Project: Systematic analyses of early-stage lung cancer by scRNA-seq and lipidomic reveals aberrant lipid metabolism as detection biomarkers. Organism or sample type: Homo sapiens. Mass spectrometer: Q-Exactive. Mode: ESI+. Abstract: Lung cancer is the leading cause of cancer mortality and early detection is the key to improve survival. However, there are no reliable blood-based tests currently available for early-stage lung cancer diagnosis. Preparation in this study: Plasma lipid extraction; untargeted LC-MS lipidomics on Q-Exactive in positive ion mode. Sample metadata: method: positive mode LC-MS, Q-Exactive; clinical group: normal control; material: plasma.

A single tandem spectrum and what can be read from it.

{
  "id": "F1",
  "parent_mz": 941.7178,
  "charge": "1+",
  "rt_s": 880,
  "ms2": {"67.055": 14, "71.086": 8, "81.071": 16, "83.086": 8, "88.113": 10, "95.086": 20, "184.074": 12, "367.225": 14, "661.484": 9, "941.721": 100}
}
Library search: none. No confident formula. Fragments with one fitting formula: 95.086 C7H11+, 88.113 C5H14N+, 83.086 C6H11+, 81.071 C6H9+, 71.086 C5H11+, 67.055 C5H7+.
